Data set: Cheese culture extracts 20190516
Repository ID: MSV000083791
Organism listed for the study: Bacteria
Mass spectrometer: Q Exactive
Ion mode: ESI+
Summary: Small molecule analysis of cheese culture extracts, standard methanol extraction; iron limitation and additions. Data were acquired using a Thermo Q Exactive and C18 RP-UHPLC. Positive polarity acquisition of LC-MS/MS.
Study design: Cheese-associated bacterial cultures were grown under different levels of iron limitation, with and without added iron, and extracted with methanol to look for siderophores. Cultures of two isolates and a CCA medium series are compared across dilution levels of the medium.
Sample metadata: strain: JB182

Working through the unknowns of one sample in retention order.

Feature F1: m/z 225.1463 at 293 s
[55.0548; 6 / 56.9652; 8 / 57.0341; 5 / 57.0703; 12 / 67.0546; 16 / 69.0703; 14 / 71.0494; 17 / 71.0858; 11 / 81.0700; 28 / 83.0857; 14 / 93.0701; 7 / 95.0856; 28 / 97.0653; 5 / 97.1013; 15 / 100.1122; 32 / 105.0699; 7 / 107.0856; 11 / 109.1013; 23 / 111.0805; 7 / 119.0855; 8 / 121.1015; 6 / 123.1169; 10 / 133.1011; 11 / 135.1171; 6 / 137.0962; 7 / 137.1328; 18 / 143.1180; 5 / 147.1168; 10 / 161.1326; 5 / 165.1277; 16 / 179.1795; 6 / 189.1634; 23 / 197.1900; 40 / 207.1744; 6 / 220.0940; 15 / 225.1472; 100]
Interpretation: Small ions: 100.1122 C6H14N+, 97.1013 C7H13+, 83.0857 C6H11+, 71.0858 C5H11+, 71.0494 C4H7O+, 69.0703 C5H9+, 57.0703 C4H9+, 57.0341 C3H5O+, 55.0548 C4H7+.

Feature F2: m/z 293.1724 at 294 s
[55.0548; 4 / 57.0705; 4 / 67.0546; 5 = C5H7+ / 69.0703; 4 = C5H9+ / 71.0858; 7 = C5H11+ / 79.0546; 4 / 81.0701; 16 = C6H9+ / 85.0650; 5 = C5H9O+ / 91.0544; 4 / 93.0700; 5 = C7H9+ / 95.0855; 8 = C7H11+ / 97.0649; 4 / 99.0806; 6 = C6H11O+ / 107.0857; 9 = C8H11+ / 109.0650; 13 = C7H9O+ / 109.1014; 4 / 119.0859; 4 / 121.1013; 6 = C9H13+ / 123.0806; 10 = C8H11O+ / 135.0808; 5 = C9H11O+ / 135.1169; 4 = C10H15+ / 145.1014; 5 = C11H13+ / 149.0964; 4 = C10H13O+ / 149.1329; 4 = C11H17+ / 151.1120; 3 / 159.1172; 9 = C12H15+ / 167.1432; 6 = C11H19O+ / 173.1332; 6 = C13H17+ / 177.1275; 5 = C12H17O+ / 179.1432; 100 = C12H19O+ / 191.1441; 6 = C13H19O+ / 229.1959; 7 / 233.1903; 4 / 247.2060; 39 / 275.2009; 42 / 293.1735; 33 = C15H26NaO4+ precursor]
Interpretation: Best ion formula, uncertain: C15H26NaO4+. This ion alone may not settle the call. Estimated probability 0.83.

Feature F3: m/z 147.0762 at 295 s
[84.0446; 100 = C4H6NO+ / 101.0710; 7 = C4H9N2O+ / 102.0550; 4 / 119.0686; 14 / 130.0500; 84 = C5H8NO3+ / 147.0772; 6 = C5H11N2O3+ precursor]
Interpretation: [M+H]+ of C5H10N2O3; best candidate, uncertain: Glutamine, NC(=O)CCC(N)C(=O)O. Likely class: Carboxylic acids and derivatives. Estimated probability 0.52.
Possible structures for C5H10N2O3 [M+H]+ (probability): Glutamine, NC(=O)CCC(N)C(=O)O, p=0.52 | something else, p=0.48

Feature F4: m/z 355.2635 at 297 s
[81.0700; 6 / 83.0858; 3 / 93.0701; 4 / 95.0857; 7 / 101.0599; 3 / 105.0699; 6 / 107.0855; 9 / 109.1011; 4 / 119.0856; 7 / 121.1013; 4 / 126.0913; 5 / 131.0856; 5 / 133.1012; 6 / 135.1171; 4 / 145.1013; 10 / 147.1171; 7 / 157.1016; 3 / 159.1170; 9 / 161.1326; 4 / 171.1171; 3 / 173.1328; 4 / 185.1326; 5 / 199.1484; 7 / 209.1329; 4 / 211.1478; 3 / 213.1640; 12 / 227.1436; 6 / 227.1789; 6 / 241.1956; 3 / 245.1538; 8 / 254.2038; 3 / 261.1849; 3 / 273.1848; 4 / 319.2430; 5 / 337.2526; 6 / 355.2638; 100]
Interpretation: Losses from the precursor: H2O to 337.2526, 2 H2O to 319.2430. Small ions: 173.1328 C13H17+, 171.1171 C13H15+, 161.1326 C12H17+, 159.1170 C12H15+, 157.1016 C12H13+, 147.1171 C11H15+, 145.1013 C11H13+, 135.1171 C10H15+, 133.1012 C10H13+, 131.0856 C10H11+, 126.0913 C7H12NO+, 121.1013 C9H13+, 119.0856 C9H11+, 109.1011 C8H13+, 107.0855 C8H11+, 105.0699 C8H9+, 101.0599 C5H9O2+, 95.0857 C7H11+, 93.0701 C7H9+, 83.0858 C6H11+, 81.0700 C6H9+.

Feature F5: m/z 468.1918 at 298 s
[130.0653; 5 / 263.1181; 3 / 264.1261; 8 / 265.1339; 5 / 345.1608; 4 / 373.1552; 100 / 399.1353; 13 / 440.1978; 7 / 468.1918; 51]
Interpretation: Ranked ion formulas (unconfirmed): C28H26N3O4+ (74% of fragment height). Top candidate: [M+H]+ of C28H25N3O4. Assuming C28H26N3O4+: main product ions: 440.1978 C27H26N3O3+, 399.1353 C24H19N2O4+, 373.1552 C23H21N2O3+, 345.1608 C22H21N2O2+, 265.1339 C17H17N2O+, 130.0653 C9H8N+.

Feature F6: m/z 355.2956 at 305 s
[57.0706; 5 = C4H9+ / 67.0550; 5 = C5H7+ / 69.0703; 10 = C5H9+ / 70.0656; 11 = C4H8N+ / 71.0859; 7 = C5H11+ / 81.0699; 7 = C6H9+ / 83.0861; 3 / 84.0447; 10 = C4H6NO+ / 84.0810; 100 = C5H10N+ / 85.1016; 5 = C6H13+ / 86.0966; 13 = C5H12N+ / 95.0858; 7 = C7H11+ / 102.0550; 3 / 102.0919; 4 / 112.0759; 26 = C6H10NO+ / 126.0915; 21 = C7H12NO+ / 129.0665; 5 = C5H9N2O2+ / 129.1024; 48 = C6H13N2O+ / 130.0501; 14 = C5H8NO3+ / 130.0865; 26 = C6H12NO2+ / 140.1077; 4 = C8H14NO+ / 147.0773; 5 = C5H11N2O3+ / 147.1130; 15 = C6H15N2O2+ / 155.1438; 4 = C10H19O+ / 175.1079; 16 = C7H15N2O3+ / 184.0972; 8 = C9H14NO3+ / 189.1246; 4 / 201.1237; 83 = C9H17N2O3+ / 240.2332; 3 / 355.2983; 32 = C20H39N2O3+ precursor]
Interpretation: Ion C20H39N2O3+, likely [M+H]+ of C20H38N2O3; structure open. Likely class: Carboxylic acids and derivatives. Estimated probability 0.88.

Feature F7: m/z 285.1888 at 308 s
[55.0548; 14 = C4H7+ / 67.0547; 44 = C5H7+ / 69.0703; 18 = C5H9+ / 71.0859; 79 = C5H11+ / 79.0545; 17 = C6H7+ / 81.0701; 62 = C6H9+ / 83.0857; 12 = C6H11+ / 91.0544; 19 = C7H7+ / 93.0700; 37 = C7H9+ / 95.0857; 62 = C7H11+ / 97.1014; 10 = C7H13+ / 99.0806; 100 = C6H11O+ / 105.0701; 11 = C8H9+ / 107.0492; 9 = C7H7O+ / 107.0856; 27 = C8H11+ / 109.1013; 36 = C8H13+ / 117.0699; 8 = C9H9+ / 119.0857; 17 = C9H11+ / 121.1013; 37 = C9H13+ / 123.1169; 15 = C9H15+ / 131.0857; 6 = C10H11+ / 133.1013; 34 = C10H13+ / 135.0806; 16 = C9H11O+ / 135.1170; 17 = C10H15+ / 141.1276; 7 = C9H17O+ / 147.1173; 8 = C11H15+ / 151.1120; 23 = C10H15O+ / 153.1278; 7 = C10H17O+ / 189.1640; 27 = C14H21+ / 203.1797; 19 = C15H23+ / 207.1745; 10 = C14H23O+ / 225.1852; 29 = C14H25O2+ / 231.1747; 11 = C16H23O+ / 249.1854; 32 = C16H25O2+ / 267.1974; 11 / 285.1883; 57 = C16H29O2S+ precursor]
Interpretation: Best ion formula, uncertain: C16H29O2S+. This ion alone may not settle the call. Estimated probability 0.66.

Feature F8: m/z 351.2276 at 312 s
[67.0546; 4 = C5H7+ / 79.0545; 3 / 81.0701; 6 = C6H9+ / 83.0606; 5 = C4H7N2+ / 84.0446; 17 = C4H6NO+ / 84.0810; 55 = C5H10N+ / 93.0701; 4 = C7H9+ / 95.0856; 7 = C7H11+ / 101.0710; 6 = C4H9N2O+ / 107.0856; 3 = C8H11+ / 109.1013; 4 = C8H13+ / 121.1014; 8 = C9H13+ / 123.0529; 3 / 126.0915; 82 = C7H12NO+ / 129.0659; 16 = C5H9N2O2+ / 130.0500; 56 = C5H8NO3+ / 131.0856; 3 / 145.1015; 3 / 147.0765; 16 = C5H11N2O3+ / 151.0480; 12 = C5H8N2NaO2+ / 152.0321; 12 = C5H7NNaO3+ / 163.1487; 3 / 169.0586; 14 = C5H10N2NaO3+ / 187.1484; 8 = C14H19+ / 205.1591; 12 = C14H21O+ / 222.1858; 3 / 334.1999; 7 = C17H29NNaO4+ / 351.2257; 100 = C17H32N2NaO4+ precursor]
Interpretation: [M+Na]+ of C17H32N2O4; a weak lead is 5-amino-2-(dodecanoylamino)-5-oxopentanoic acid, CCCCCCCCCCCC(=O)NC(CCC(N)=O)C(=O)O or something close to it. Estimated probability 0.51.
Possible structures for C17H32N2O4 [M+Na]+ (probability): 5-amino-2-(dodecanoylamino)-5-oxopentanoic acid, CCCCCCCCCCCC(=O)NC(CCC(N)=O)C(=O)O, p=0.51 | something else, p=0.49
